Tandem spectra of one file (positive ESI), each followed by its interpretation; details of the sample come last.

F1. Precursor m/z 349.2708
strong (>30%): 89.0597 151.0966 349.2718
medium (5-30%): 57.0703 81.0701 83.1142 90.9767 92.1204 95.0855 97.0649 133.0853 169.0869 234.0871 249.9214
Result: Ion C20H38NaO3+, likely [M+Na]+ of C20H38O3; structure open. Another ion of the same compound would help confirm this. RT 423 s.
Peak formulas, by exact mass: 57.0703 C4H9+ | 81.0701 C6H9+ | 95.0855 C7H11+ | 97.0649 C6H9O+ | 349.2718 C20H38NaO3+ precursor

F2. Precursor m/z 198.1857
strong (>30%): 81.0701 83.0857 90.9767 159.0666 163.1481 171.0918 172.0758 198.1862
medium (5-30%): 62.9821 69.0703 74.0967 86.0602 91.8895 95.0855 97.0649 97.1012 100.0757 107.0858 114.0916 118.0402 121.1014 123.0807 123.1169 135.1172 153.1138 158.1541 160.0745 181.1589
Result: Ion C12H24NO+, likely [M+H]+ of C12H23NO; structure open. A better scan would help confirm this. RT 424 s.
Peak formulas, by exact mass: 69.0703 C5H9+ (C7H15NO lost) | 74.0967 C4H12N+ (C8H12O lost) | 81.0701 C6H9+ (C6H15NO lost) | 83.0857 C6H11+ (C6H13NO lost) | 86.0602 C4H8NO+ (C8H16 lost) | 95.0855 C7H11+ (C5H13NO lost) | 97.0649 C6H9O+ (C6H15N lost) | 97.1012 C7H13+ (C5H11NO lost) | 100.0757 C5H10NO+ (C7H14 lost) | 107.0858 C8H11+ (C4H13NO lost) | 114.0916 C6H12NO+ (C6H12 lost) | 121.1014 C9H13+ (C3H11NO lost) | 123.1169 C9H15+ (C3H9NO lost) | 135.1172 C10H15+ (C2H9NO lost) | 158.1541 C9H20NO+ (C3H4 lost) | 163.1481 C12H19+ (H2O + NH3 lost) | 181.1589 C12H21O+ (NH3 lost) | 198.1862 C12H24NO+ precursor

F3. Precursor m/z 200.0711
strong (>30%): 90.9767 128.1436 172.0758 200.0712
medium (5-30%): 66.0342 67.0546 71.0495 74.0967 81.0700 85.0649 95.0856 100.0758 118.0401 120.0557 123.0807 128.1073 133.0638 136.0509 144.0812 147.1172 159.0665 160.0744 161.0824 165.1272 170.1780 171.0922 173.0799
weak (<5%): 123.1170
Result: Best ion formula, uncertain: C12H10NO2+. The call may need more than this one scan. RT 425 s.

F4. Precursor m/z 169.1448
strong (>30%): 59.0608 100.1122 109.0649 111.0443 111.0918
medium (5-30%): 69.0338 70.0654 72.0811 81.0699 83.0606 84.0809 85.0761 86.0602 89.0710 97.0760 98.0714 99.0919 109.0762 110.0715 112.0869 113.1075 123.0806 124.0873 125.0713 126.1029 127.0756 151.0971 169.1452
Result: Ion C8H17N4+, likely [M+H]+ of C8H16N4; structure open. RT 425 s.
Peak formulas, by exact mass: 59.0608 C2H7N2+ (C6H10N2 lost) | 70.0654 C4H8N+ (C4H9N3 lost) | 72.0811 C4H10N+ (C4H7N3 lost) | 81.0699 C6H9+ (C2H8N4 lost) | 83.0606 C4H7N2+ (C4H10N2 lost) | 84.0809 C5H10N+ (C3H7N3 lost) | 85.0761 C4H9N2+ (C4H8N2 lost) | 97.0760 C5H9N2+ (C3H8N2 lost) | 98.0714 C4H8N3+ (C4H9N lost) | 99.0919 C5H11N2+ (C3H6N2 lost) | 100.1122 C6H14N+ (C2H3N3 lost) | 109.0762 C6H9N2+ (C2H8N2 lost) | 110.0715 C5H8N3+ (C3H9N lost) | 111.0918 C6H11N2+ (C2H6N2 lost) | 112.0869 C5H10N3+ (C3H7N lost) | 113.1075 C6H13N2+ (C2H4N2 lost) | 124.0873 C6H10N3+ (C2H7N lost) | 126.1029 C6H12N3+ (C2H5N lost) | 169.1452 C8H17N4+ precursor

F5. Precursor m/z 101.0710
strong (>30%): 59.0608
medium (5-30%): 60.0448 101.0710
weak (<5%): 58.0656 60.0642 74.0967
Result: Ion C4H9N2O+, likely [M+H]+ of C4H8N2O; structure open. RT 426 s.
Chance of each structure for C4H8N2O [M+H]+: N-(1-aminoethenyl)acetamide, C=C(N)NC(C)=O, p=19% | N-(methyliminomethyl)acetamide, CN=CNC(C)=O, p=7% | other, p=74%
Peak formulas, by exact mass: 59.0608 C2H7N2+ (C2H2O lost) | 60.0448 C2H6NO+ (C2H3N lost) | 101.0710 C4H9N2O+ precursor

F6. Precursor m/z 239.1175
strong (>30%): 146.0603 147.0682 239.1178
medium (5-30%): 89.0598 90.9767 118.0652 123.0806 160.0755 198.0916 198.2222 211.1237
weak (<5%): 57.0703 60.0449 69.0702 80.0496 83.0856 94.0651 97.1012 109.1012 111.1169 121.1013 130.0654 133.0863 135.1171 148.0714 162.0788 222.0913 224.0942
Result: Ion C15H15N2O+, likely [M+H]+ of C15H14N2O; structure open. A better scan would help confirm this. RT 427 s.
Chance of each structure for C15H14N2O [M+H]+: 1-methyl-3-(pyridin-4-ylmethyl)-3H-indol-2-one, CN1C(=O)C(Cc2ccncc2)c2ccccc21, p=8% | 1-methyl-3-(pyridin-3-ylmethyl)-3H-indol-2-one, CN1C(=O)C(Cc2cccnc2)c2ccccc21, p=3% | other, p=89%
Peak formulas, by exact mass: 57.0703 C4H9+ (C11H6N2O lost) | 60.0449 C2H6NO+ (C13H9N lost) | 69.0702 C5H9+ (C10H6N2O lost) | 80.0496 C5H6N+ (C10H9NO lost) | 94.0651 C6H8N+ (C9H7NO lost) | 118.0652 C8H8N+ (C7H7NO lost) | 123.0806 C8H11O+ (C7H4N2 lost) | 130.0654 C9H8N+ (C6H7NO lost) | 146.0603 C9H8NO+ (C6H7N lost) | 147.0682 C9H9NO+• | 160.0755 C10H10NO+ (C5H5N lost) | 198.0916 C13H12NO+ (C2H3N lost) | 211.1237 C14H15N2+ (CO lost) | 222.0913 C15H12NO+ (NH3 lost) | 224.0942 C14H12N2O+• | 239.1178 C15H15N2O+ precursor

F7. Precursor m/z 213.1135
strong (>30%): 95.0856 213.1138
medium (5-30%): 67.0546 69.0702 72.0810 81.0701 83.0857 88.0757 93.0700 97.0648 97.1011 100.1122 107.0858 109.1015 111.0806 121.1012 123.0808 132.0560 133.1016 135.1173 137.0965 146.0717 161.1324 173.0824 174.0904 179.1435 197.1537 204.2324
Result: Precursor loses C5H8O4 to 81.0701, C6H10O4 to 67.0546. Low-mass fragments fit 173.0824 C9H9N4+, 146.0717 C8H8N3+, 137.0965 C9H13O+, 135.1173 C10H15+, 133.1016 C10H13+, 132.0560 C7H6N3+, 123.0808 C8H11O+, 121.1012 C9H13+, 111.0806 C7H11O+, 109.1015 C8H13+, 107.0858 C8H11+, 100.1122 C6H14N+, 97.1011 C7H13+, 97.0648 C6H9O+, 95.0856 C7H11+, 93.0700 C7H9+, 83.0857 C6H11+, 81.0701 C6H9+, 72.0810 C4H10N+, 69.0702 C5H9+, 67.0546 C5H7+. RT 429 s.

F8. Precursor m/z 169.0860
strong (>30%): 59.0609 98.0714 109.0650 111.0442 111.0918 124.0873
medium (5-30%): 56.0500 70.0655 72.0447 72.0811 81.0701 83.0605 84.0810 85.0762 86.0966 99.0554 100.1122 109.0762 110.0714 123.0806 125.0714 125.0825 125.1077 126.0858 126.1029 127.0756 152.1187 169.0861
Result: Precursor loses C2H2O to 127.0756, CH2O2 to 123.0806, C2H4O2 to 109.0650. Low-mass fragments fit 127.0756 C7H11O2+, 125.0714 C6H9N2O+, 124.0873 C6H10N3+, 123.0806 C8H11O+, 111.0918 C6H11N2+, 111.0442 C6H7O2+, 110.0714 C5H8N3+, 109.0762 C6H9N2+, 109.0650 C7H9O+, 99.0554 C4H7N2O+, 98.0714 C4H8N3+, 81.0701 C6H9+, 59.0609 C2H7N2+. Possible markers: 110.0714 (histidine immonium). RT 430 s.

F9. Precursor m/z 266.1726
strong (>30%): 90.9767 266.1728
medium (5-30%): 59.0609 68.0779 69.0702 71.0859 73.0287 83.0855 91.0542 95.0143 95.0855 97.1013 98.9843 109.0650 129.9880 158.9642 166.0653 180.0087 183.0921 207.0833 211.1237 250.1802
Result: Best ion formula, uncertain: C13H25NNaO3+. Another ion of the same compound would help confirm this. Much of the strong signal is not assigned to this ion. RT 431 s.

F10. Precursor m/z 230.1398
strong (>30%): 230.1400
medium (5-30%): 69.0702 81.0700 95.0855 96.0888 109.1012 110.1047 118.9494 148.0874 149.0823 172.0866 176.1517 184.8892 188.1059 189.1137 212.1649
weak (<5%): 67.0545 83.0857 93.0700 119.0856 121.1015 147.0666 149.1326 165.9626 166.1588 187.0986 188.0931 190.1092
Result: Best ion formula, uncertain: C12H16N5+. The call may need more than this one scan. RT 435 s.
Peak formulas, by exact mass: 67.0545 C5H7+ (C7H9N5 lost) | 69.0702 C5H9+ (C7H7N5 lost) | 81.0700 C6H9+ (C6H7N5 lost) | 83.0857 C6H11+ (C6H5N5 lost) | 93.0700 C7H9+ (C5H7N5 lost) | 95.0855 C7H11+ (C5H5N5 lost) | 109.1012 C8H13+ (C4H3N5 lost) | 119.0856 C9H11+ (C3H5N5 lost) | 121.1015 C9H13+ (C3H3N5 lost) | 147.0666 C7H7N4+ (C5H9N lost) | 148.0874 C8H10N3+ (C4H6N2 lost) | 149.0823 C7H9N4+ (C5H7N lost) | 172.0866 C10H10N3+ (C2H6N2 lost) | 187.0986 C10H11N4+ (C2H5N lost) | 188.0931 C9H10N5+ (C3H6 lost) | 188.1059 C10H12N4+• | 189.1137 C10H13N4+ (C2H3N lost) | 190.1092 C9H12N5+ (C3H4 lost) | 230.1400 C12H16N5+ precursor

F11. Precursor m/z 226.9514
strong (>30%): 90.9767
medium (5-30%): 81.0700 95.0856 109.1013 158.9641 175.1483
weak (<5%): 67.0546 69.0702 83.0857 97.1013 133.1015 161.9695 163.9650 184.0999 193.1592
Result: Likely salt cluster ion: C3H3O6Na4+. RT 435 s.

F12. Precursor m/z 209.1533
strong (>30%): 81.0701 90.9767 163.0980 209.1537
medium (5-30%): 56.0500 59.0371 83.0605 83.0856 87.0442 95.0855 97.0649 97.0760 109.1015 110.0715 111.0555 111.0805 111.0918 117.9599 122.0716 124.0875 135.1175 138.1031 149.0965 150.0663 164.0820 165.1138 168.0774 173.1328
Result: Best ion formula, uncertain: C13H21O2+. RT 436 s.

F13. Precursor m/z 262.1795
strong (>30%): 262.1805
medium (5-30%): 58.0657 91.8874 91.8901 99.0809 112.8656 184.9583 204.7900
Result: Best ion formula, uncertain: C16H24NO2+. A better scan would help confirm this. RT 436 s.

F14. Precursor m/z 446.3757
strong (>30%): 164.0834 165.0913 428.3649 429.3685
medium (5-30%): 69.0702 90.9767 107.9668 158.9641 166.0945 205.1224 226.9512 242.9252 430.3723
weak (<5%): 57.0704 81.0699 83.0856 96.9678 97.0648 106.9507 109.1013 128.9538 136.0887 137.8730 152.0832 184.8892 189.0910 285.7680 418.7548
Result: Tentative formulas, best first: C25H53NO3P+ 0.21; C27H48N3O2+ 0.13. Precursor loses H2O to 428.3649. Low-mass fragments fit 165.0913 C10H13O2+, 69.0702 C5H9+. RT 438 s.

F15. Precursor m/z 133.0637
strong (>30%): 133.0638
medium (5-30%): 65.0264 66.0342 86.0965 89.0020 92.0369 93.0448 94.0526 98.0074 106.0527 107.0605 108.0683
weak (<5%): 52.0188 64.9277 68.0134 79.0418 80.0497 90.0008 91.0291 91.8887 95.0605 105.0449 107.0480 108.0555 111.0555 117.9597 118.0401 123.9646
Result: Precursor loses HCN to 106.0527. Low-mass fragments fit 118.0401 C6H4N3+, 105.0449 C6H5N2+, 93.0448 C5H5N2+, 91.0291 C5H3N2+, 86.0965 C5H12N+, 66.0342 C4H4N+. Possible markers: 86.0965 (leucine or isoleucine immonium). RT 439 s.

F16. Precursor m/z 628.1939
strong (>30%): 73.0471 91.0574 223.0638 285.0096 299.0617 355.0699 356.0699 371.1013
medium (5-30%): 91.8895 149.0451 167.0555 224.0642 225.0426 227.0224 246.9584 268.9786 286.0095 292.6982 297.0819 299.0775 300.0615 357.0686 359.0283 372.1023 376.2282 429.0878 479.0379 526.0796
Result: Reads as siloxane background ion. RT 439 s.

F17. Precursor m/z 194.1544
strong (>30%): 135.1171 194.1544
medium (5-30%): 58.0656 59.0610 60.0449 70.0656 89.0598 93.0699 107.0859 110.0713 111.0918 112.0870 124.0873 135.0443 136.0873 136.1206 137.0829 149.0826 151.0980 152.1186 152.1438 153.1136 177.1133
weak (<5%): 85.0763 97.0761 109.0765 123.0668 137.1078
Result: Best ion formula, uncertain: C12H20NO+. The call may need more than this one scan. RT 439 s.
Peak formulas, by exact mass: 58.0656 C3H8N+ (C9H12O lost) | 60.0449 C2H6NO+ (C10H14 lost) | 70.0656 C4H8N+ (C8H12O lost) | 93.0699 C7H9+ (C5H11NO lost) | 107.0859 C8H11+ (C4H9NO lost) | 135.1171 C10H15+ (C2H5NO lost) | 152.1438 C10H18N+ (C2H2O lost) | 194.1544 C12H20NO+ precursor

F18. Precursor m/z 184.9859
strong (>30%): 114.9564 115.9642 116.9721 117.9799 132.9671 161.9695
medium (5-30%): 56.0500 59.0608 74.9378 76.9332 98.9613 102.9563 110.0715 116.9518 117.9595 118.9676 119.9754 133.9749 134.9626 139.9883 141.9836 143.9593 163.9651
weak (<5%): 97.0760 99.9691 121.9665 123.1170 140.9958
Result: Reads as inorganic or metal-containing ion. A better scan would help confirm this. RT 441 s.

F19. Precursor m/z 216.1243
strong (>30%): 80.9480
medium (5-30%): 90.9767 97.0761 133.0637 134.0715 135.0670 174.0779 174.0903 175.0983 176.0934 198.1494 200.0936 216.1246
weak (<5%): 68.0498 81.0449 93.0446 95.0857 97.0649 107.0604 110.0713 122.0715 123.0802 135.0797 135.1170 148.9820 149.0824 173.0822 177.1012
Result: Best ion formula, uncertain: C11H14N5+. Another ion of the same compound would help confirm this. Much of the strong signal is not assigned to this ion. RT 441 s.
